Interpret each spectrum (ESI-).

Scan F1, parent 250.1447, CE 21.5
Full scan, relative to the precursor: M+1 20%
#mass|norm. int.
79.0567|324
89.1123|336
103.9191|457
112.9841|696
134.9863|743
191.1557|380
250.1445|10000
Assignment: Likely inorganic or metal-containing ion. A better scan would help confirm this. RT 24.7 min.

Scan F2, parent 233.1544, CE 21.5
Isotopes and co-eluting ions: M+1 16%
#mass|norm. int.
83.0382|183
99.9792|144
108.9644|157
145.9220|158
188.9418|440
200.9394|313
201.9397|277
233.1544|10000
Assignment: Likely inorganic or metal-containing ion. A better scan would help confirm this. RT 24.7 min.

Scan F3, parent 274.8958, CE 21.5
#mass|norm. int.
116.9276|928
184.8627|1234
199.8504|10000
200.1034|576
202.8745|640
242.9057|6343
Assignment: Likely inorganic or metal-containing ion. RT 24.7 min.

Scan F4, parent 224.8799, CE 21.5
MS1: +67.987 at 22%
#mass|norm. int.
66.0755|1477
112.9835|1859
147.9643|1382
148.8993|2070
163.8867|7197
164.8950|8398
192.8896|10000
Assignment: Likely inorganic or metal-containing ion. RT 24.7 min.

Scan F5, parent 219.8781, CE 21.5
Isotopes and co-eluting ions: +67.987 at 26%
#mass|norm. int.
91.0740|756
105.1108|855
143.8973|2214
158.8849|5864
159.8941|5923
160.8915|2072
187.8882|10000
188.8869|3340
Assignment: Likely inorganic or metal-containing ion. RT 24.7 min.

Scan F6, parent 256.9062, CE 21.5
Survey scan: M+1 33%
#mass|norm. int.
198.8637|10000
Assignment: Likely inorganic or metal-containing ion. A better scan would help confirm this. RT 24.7 min.

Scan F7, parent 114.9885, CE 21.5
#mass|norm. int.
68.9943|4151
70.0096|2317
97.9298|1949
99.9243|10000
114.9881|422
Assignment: Likely inorganic or metal-containing ion. A better scan would help confirm this. The spectrum may be mixed. RT 24.7 min.

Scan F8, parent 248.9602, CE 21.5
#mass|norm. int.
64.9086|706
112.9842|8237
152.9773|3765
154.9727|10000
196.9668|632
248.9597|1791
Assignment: Likely inorganic or metal-containing ion. RT 24.7 min.

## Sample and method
Species: Solanum lycopersicum
Instrument: Thermo Q Exactive Plus Orbitrap
Material: roots
Extract: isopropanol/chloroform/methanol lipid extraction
Treatment: hypoxia (48 h waterlogging)
Strain: Moneymaker
Method: C30 reversed phase, negative mode
Sample: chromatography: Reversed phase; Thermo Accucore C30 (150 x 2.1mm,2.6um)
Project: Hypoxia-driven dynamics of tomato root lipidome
